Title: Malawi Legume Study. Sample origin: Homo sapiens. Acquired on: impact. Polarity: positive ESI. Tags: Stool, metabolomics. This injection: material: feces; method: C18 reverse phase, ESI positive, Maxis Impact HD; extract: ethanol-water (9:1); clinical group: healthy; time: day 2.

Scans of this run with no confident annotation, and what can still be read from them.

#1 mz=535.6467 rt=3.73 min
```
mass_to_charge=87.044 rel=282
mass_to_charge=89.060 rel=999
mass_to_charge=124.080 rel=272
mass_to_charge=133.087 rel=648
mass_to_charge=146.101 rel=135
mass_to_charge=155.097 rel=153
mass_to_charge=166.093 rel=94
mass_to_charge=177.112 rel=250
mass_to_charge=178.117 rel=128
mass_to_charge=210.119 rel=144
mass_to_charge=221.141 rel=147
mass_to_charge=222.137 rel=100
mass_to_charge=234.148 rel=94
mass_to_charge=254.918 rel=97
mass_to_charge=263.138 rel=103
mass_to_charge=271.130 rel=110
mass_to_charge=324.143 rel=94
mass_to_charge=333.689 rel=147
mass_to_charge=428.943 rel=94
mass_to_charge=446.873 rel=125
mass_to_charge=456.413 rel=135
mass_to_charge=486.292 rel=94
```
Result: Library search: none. No formula scored well. Fragments with one fitting formula: 89.060 C4H9O2+, 87.044 C4H7O2+.

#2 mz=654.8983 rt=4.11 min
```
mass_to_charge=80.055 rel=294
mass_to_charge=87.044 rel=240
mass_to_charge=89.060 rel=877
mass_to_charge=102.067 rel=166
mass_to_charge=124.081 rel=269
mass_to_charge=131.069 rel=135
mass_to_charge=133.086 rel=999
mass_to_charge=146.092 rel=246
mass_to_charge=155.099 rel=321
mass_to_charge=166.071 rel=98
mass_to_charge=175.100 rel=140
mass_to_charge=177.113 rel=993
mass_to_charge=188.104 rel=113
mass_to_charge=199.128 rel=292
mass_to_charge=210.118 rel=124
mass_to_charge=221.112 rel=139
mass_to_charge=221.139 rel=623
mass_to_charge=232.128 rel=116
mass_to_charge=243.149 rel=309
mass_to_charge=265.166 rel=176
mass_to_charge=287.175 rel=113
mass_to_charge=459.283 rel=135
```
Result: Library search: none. No formula scored well. Fragments with one fitting formula: 89.060 C4H9O2+, 87.044 C4H7O2+.

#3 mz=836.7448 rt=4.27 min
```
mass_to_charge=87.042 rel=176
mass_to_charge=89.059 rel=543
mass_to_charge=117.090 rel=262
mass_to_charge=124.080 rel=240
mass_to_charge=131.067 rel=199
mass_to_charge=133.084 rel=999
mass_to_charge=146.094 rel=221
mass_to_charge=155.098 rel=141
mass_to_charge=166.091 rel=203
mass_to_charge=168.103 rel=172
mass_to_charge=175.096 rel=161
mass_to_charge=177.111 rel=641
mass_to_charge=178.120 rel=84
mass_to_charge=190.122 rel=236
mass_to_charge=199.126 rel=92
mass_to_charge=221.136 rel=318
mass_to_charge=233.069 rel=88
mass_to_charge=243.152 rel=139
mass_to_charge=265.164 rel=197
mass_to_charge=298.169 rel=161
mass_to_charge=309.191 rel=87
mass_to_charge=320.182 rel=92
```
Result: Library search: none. No formula scored well. Fragments with one fitting formula: 168.103 C9H14NO2+, 89.059 C4H9O2+.

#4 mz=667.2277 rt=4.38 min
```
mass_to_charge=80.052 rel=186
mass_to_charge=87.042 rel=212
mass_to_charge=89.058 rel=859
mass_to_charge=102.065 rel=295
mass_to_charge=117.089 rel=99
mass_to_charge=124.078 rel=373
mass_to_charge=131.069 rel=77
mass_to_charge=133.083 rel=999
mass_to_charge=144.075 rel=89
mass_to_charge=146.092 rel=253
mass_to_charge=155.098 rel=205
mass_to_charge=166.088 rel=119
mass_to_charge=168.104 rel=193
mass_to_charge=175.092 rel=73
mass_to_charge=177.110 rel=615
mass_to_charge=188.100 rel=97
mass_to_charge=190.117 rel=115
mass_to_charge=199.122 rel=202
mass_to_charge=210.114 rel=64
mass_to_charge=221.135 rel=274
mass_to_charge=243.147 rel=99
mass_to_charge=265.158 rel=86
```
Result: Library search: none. No formula scored well. Fragments with one fitting formula: 146.092 C5H12N3O2+, 102.065 C3H8N3O+.

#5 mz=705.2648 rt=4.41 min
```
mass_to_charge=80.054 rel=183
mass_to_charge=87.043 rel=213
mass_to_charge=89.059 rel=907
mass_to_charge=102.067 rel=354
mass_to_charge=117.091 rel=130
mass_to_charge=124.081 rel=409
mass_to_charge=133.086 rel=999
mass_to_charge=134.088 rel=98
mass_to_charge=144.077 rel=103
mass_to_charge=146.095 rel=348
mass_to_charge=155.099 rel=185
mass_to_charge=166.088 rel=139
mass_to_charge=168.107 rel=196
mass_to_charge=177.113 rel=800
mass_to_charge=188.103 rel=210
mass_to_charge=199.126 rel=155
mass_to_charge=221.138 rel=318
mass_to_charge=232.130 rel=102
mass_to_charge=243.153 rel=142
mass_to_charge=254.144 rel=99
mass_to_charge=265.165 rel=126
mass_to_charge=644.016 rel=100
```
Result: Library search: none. Formula candidates: C35H40F3N2O10+ 0.86. Top candidate: [M+H]+ of C35H39F3N2O10. If C35H40F3N2O10+: peaks explained: 265.165 C12H25O6+, 232.130 C12H17F3N+, 166.088 C6H13FNO3+, 117.091 C6H13O2+, 87.043 C4H7O2+.

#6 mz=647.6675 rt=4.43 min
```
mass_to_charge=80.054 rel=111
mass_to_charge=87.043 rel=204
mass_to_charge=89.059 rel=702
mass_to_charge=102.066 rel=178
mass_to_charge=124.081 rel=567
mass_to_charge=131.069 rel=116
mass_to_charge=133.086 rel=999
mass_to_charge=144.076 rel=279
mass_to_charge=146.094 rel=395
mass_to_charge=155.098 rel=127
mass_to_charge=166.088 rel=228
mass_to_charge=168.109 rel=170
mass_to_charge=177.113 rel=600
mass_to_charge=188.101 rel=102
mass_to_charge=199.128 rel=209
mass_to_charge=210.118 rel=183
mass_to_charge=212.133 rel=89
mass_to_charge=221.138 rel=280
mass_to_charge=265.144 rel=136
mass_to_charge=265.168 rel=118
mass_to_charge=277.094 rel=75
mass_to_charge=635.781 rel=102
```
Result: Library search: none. No formula scored well. Fragments with one fitting formula: 89.059 C4H9O2+, 87.043 C4H7O2+.

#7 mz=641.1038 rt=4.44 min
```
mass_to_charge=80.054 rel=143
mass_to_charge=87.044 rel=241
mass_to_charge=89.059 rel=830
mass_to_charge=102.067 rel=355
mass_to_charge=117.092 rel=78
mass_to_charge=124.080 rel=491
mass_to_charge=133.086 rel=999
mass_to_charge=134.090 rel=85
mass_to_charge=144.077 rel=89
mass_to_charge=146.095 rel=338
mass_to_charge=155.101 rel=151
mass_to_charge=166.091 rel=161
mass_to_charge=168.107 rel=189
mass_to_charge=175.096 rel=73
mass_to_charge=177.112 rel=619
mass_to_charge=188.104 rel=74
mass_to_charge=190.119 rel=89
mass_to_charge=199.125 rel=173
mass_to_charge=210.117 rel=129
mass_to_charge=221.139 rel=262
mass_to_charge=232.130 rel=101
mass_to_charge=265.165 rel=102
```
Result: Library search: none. No formula scored well. Fragments with one fitting formula: 89.059 C4H9O2+, 87.044 C4H7O2+.

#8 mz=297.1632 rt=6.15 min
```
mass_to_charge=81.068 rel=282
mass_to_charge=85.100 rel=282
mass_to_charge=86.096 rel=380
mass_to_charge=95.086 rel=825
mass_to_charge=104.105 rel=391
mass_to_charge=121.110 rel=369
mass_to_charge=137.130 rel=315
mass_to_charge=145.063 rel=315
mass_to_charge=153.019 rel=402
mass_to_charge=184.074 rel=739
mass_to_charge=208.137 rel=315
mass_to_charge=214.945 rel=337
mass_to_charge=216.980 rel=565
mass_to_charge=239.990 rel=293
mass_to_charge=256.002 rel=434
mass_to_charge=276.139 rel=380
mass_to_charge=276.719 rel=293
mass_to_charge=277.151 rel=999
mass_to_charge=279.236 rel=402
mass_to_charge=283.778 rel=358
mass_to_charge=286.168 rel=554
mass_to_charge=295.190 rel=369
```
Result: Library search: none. No formula scored well. Fragments with one fitting formula: 95.086 C7H11+, 86.096 C5H12N+, 85.100 C6H13+.

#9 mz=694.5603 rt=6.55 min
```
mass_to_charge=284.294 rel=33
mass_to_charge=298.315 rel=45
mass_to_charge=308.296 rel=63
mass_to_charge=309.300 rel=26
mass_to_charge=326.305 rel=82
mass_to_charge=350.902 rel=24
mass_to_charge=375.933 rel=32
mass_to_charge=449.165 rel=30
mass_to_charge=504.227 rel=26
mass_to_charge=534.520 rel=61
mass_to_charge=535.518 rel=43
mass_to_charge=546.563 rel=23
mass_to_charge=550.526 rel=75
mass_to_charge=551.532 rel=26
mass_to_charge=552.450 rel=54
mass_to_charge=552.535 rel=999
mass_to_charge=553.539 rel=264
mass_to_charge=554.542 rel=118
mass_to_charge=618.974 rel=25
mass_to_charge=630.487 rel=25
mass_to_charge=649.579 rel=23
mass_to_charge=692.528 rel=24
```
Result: A weak lead: PE-Cer 35:0;O3, C37H77N2O7P, [M+H]+. What was isolated is the M+1 isotope of that ion. Confidence 0.65.
